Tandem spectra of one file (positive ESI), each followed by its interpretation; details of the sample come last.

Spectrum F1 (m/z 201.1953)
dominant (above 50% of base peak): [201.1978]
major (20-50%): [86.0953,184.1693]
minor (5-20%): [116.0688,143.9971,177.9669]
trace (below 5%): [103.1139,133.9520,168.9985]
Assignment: Losses from the precursor: NH3 to 184.1693. Low-mass fragments fit 86.0953 C5H12N+. Possible markers: 86.0953 (leucine or isoleucine immonium). Formula candidates: C11H25N2O+, score 0.88. Top candidate: [M+H]+ of C11H24N2O. RT = 2.3 min

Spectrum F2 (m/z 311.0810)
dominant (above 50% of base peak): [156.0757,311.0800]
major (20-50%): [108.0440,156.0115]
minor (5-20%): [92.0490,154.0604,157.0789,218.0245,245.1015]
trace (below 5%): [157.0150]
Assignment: Likely Sulfadimethoxine, COc1cc(NS(=O)(=O)c2ccc(N)cc2)nc(OC)n1 (C12H14N4O4S, [M+H]+). Estimated probability 0.77. RT = 2.9 min.
Ranked candidates for C12H14N4O4S [M+H]+: Sulfadimethoxine, COc1cc(NS(=O)(=O)c2ccc(N)cc2)nc(OC)n1, p=77%; sulphamoprine, COc1cc(OC)nc(NS(=O)(=O)c2ccc(N)cc2)n1, p=9%; Sulfadoxine, COc1ncnc(NS(=O)(=O)c2ccc(N)cc2)c1OC, p=5%; other, p=9%

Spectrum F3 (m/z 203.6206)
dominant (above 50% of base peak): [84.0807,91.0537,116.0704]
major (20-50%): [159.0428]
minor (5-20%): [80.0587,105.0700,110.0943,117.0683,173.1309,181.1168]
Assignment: Unassigned. RT = 2.3 min

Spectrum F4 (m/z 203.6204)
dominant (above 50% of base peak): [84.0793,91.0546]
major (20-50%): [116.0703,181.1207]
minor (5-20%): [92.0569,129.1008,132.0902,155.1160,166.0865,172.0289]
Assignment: No annotation. RT = 2.3 min

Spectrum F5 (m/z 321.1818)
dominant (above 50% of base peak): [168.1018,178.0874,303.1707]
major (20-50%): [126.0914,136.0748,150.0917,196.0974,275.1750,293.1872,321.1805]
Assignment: Losses from the precursor: H2O to 303.1707, CO to 293.1872, CH2O2 to 275.1750. Main product ions: 303.1707 C17H23N2O3+, 196.0974 C10H14NO3+, 168.1018 C9H14NO2+. Ion C17H25N2O4+, likely [M+H]+ of C17H24N2O4; structure open. Estimated probability 0.89. RT = 2.8 min

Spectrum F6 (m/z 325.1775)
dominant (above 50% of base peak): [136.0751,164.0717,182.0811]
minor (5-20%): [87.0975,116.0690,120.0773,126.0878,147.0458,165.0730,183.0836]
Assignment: Best ion formula, uncertain: C16H25N2O5+. This scan alone may not settle the call. Estimated probability 0.69. RT = 2.6 min

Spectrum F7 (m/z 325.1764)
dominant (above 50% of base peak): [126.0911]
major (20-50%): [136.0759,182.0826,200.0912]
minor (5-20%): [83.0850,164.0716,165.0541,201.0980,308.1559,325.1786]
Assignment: Peaks explained: 200.0912 C9H14NO4+, 136.0759 C8H10NO+, 126.0911 C7H12NO+, 83.0850 C6H11+. Best ion formula, uncertain: C16H25N2O5+. Estimated probability 0.58. RT = 2.6 min

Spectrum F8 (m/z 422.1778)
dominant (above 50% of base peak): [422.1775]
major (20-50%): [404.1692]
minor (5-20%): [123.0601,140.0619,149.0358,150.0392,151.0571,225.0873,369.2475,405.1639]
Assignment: Best ion formula, uncertain: C22H26F2NO5+. This scan alone may not settle the call. RT = 2.9 min

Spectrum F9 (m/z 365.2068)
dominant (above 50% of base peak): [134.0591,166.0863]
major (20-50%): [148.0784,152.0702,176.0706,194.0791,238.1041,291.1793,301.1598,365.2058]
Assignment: Best ion formula, uncertain: C19H29N2O5+. This scan alone may not settle the call. RT = 2.9 min

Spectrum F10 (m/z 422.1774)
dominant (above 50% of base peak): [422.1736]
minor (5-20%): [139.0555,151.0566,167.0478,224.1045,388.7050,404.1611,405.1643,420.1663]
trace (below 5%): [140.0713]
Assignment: Main product ions: 167.0478 C12H7O+, 151.0566 C6H9F2O2+. Best ion formula, uncertain: C22H26F2NO5+. RT = 2.9 min

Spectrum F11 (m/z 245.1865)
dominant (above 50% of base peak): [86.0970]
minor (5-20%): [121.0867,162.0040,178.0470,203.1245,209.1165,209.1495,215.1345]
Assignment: Best ion formula, uncertain: C12H25N2O3+. Estimated probability 0.62. RT = 2.4 min.
Ranked candidates for C12H24N2O3 [M+H]+: Leucylleucine, CC(C)CC(N)C(=O)NC(CC(C)C)C(=O)O, p=30%; other, p=70%

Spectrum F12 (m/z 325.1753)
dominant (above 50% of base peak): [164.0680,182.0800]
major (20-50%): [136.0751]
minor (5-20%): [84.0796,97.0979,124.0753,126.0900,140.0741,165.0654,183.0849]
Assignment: Ion C16H25N2O5+, likely [M+H]+ of C16H24N2O5; structure open. This scan alone may not settle the call. Estimated probability 0.73. RT = 2.5 min

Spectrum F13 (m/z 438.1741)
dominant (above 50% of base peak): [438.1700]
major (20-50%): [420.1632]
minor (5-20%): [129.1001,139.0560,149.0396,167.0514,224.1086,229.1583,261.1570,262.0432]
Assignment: Losses from the precursor: H2O to 420.1632. RT = 2.6 min

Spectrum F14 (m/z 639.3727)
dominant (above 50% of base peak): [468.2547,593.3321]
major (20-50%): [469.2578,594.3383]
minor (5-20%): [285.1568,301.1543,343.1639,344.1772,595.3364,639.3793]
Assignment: Losses from the precursor: C2H6O to 593.3321. Ion C35H51N4O7+, likely [M+H]+ of C35H50N4O7; structure open. Estimated probability 0.89. RT = 3.0 min

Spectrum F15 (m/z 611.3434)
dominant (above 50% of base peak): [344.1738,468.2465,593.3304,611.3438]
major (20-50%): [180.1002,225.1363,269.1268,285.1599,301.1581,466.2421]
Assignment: Losses from the precursor: H2O to 593.3304. Ion C33H47N4O7+, likely [M+H]+ of C33H46N4O7; structure open. Likely class: Tetrapyrroles and derivatives. This scan alone may not settle the call. Estimated probability 0.90. RT = 2.8 min

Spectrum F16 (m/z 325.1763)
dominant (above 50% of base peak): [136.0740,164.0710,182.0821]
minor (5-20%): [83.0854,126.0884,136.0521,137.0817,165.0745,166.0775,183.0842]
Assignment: Best ion formula, uncertain: C16H25N2O5+. This scan alone may not settle the call. RT = 2.6 min

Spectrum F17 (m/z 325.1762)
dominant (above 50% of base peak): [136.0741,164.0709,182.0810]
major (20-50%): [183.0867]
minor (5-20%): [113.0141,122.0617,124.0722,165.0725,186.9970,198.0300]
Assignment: Ion C16H25N2O5+, likely [M+H]+ of C16H24N2O5; structure open. This scan alone may not settle the call. Estimated probability 0.73. RT = 2.5 min

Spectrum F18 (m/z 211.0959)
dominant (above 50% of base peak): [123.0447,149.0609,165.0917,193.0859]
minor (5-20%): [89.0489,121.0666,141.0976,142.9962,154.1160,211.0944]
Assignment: Losses from the precursor: H2O to 193.0859. Ion C11H15O4+, likely [M+H]+ of C11H14O4; structure open. This scan alone may not settle the call. Estimated probability 0.73. RT = 2.5 min

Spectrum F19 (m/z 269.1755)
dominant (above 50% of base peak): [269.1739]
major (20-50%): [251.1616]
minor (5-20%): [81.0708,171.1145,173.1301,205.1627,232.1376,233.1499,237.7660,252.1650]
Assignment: Unknown. RT = 2.4 min

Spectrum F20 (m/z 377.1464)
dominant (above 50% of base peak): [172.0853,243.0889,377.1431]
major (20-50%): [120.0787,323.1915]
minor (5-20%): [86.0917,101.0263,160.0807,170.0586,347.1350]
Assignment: Losses from the precursor: CH2O to 347.1350. Best ion formula, uncertain: C17H21N4O6+. RT = 2.4 min

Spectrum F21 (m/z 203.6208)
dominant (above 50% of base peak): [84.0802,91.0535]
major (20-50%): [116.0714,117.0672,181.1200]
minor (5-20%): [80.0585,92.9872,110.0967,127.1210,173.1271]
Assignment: Unknown. RT = 2.3 min

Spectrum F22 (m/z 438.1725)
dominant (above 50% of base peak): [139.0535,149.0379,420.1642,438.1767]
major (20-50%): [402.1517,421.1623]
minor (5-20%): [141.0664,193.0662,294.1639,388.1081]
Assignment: Losses from the precursor: 2 H2O to 402.1517. RT = 2.7 min

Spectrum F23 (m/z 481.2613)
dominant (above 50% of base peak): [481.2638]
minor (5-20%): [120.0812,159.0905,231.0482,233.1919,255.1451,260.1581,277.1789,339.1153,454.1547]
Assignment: Low-mass fragments fit 159.0905 C10H11N2+, 120.0812 C8H10N+. Possible markers: 159.0905 (tryptophan immonium), 120.0812 (phenylalanine immonium). RT = 2.5 min

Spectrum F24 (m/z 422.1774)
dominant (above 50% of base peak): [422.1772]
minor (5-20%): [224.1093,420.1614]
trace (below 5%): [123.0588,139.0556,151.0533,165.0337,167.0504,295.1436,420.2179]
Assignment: Peaks explained: 224.1093 C9H16F2NO3+, 151.0533 C12H7+. Ion C22H26F2NO5+, likely [M+H]+ of C22H25F2NO5; structure open. Likely class: Benzopyrans. Estimated probability 0.74. RT = 2.8 min.
Ranked candidates for C22H25F2NO5 [M+H]+: OC1CC(C(O)CNCC(O)C2CCc3cc(F)ccc3O2)Oc2ccc(F)cc21, p=19%; Oc1cc(F)cc2c1OC(C(O)CNCC(O)C1CCc3cc(F)ccc3O1)CC2, p=7%; Oc1ccc2c(c1F)CCC(C(O)CNCC(O)C1CCc3cc(F)ccc3O1)O2, p=7%; Oc1c(F)ccc2c1CCC(C(O)CNCC(O)C1CCc3cc(F)ccc3O1)O2 (in silico), p=4%; Oc1cc2c(cc1F)CCC(C(O)CNCC(O)C1CCc3cc(F)ccc3O1)O2 (in silico), p=3%; other, p=60%

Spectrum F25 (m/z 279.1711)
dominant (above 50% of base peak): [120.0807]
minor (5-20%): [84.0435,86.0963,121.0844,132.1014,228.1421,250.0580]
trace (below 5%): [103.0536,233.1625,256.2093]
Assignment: Ion C15H23N2O3+, likely [M+H]+ of C15H22N2O3; structure open. This scan alone may not settle the call. Estimated probability 0.84. RT = 2.4 min

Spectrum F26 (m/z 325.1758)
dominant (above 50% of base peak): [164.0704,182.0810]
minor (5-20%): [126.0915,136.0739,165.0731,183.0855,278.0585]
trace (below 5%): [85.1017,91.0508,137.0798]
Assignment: Best ion formula, uncertain: C16H25N2O5+. This scan alone may not settle the call. Estimated probability 0.68. RT = 2.6 min

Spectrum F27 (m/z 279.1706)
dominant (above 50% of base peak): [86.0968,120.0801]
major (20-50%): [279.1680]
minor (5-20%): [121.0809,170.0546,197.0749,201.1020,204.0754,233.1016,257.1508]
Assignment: Main product ions: 201.1020 C12H13N2O+, 120.0801 C8H10N+, 86.0968 C5H12N+. Ion C15H23N2O3+, likely [M+H]+ of C15H22N2O3; structure open. Likely class: Carboxylic acids and derivatives. Estimated probability 0.76. RT = 2.4 min

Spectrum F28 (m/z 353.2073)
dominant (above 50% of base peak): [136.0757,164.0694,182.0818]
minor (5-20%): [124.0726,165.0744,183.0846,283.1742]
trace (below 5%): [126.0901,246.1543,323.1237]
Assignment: Peaks explained: 164.0694 C9H10NO2+, 136.0757 C8H10NO+. Best ion formula, uncertain: C18H29N2O5+. Estimated probability 0.71. RT = 2.9 min

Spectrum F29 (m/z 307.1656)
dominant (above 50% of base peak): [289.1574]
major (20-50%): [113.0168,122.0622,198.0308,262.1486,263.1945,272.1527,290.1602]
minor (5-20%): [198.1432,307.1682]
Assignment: Best ion formula, uncertain: C16H23N2O4+. This scan alone may not settle the call. Much of the strong signal is not assigned to this ion. RT = 2.8 min

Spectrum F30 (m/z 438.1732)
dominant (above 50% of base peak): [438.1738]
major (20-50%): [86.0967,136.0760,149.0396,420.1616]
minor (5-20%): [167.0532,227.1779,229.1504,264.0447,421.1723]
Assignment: Losses from the precursor: H2O to 420.1616. Low-mass fragments fit 136.0760 C8H10NO+, 86.0967 C5H12N+. Possible markers: 136.0760 (tyrosine immonium), 86.0967 (leucine or isoleucine immonium). RT = 2.7 min

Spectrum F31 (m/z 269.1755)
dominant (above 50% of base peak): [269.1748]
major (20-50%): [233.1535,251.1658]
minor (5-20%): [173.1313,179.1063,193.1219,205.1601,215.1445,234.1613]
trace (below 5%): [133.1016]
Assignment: Losses from the precursor: H2O to 251.1658, 2 H2O to 233.1535, 3 H2O to 215.1445, CH2O2 + H2O to 205.1601. Composition C15H25O4+; not identified further. This scan alone may not settle the call. RT = 2.4 min

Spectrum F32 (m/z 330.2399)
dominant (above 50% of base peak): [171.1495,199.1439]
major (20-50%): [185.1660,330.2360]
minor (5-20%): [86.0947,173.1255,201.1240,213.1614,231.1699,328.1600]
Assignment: Best ion formula, uncertain: C16H32N3O4+. This scan alone may not settle the call. Estimated probability 0.84. RT = 2.4 min.
Ranked candidates for C16H31N3O4 [M+H]+: Ile-Val-Val, CCC(C)C(N)C(=O)NC(C(=O)NC(C(=O)O)C(C)C)C(C)C, p=29%; Leu-Val-Val, CC(C)CC(N)C(=O)NC(C(=O)NC(C(=O)O)C(C)C)C(C)C, p=7%; Val-Ile-Val, CCC(C)C(NC(=O)C(N)C(C)C)C(=O)NC(C(=O)O)C(C)C, p=7%; Val-Leu-Val, CC(C)CC(NC(=O)C(N)C(C)C)C(=O)NC(C(=O)O)C(C)C, p=3%; other, p=54%

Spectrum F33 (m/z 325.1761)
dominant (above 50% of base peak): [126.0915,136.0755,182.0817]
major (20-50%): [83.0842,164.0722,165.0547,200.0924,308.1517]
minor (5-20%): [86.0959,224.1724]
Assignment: Ion C16H25N2O5+, likely [M+H]+ of C16H24N2O5; structure open. This scan alone may not settle the call. Estimated probability 0.71. RT = 2.6 min

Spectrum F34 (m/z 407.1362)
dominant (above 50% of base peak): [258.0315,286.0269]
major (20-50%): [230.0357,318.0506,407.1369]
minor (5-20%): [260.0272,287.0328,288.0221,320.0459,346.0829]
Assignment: Peaks explained: 318.0506 C16H13ClNO4+, 258.0315 C14H9ClNO2+. Likely Amlodipine metabolite M9, CCOC(=O)c1c(COCCN)nc(C)c(C(=O)OC)c1-c1ccccc1Cl (C20H23ClN2O5, [M+H]+). Likely class: Pyridines and derivatives. Estimated probability 0.87. RT = 2.9 min.
Ranked candidates for C20H23ClN2O5 [M+H]+: Amlodipine metabolite M9, CCOC(=O)c1c(COCCN)nc(C)c(C(=O)OC)c1-c1ccccc1Cl, p=87%; other, p=13%

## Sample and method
Organism or sample type: Homo sapiens
MS platform: maXis
This injection: extract: methanol-water (1:1); material: feces; clinical group: liver cirrhosis; method: reverse phase C18, ESI positive, maXis II
Data set: twin study
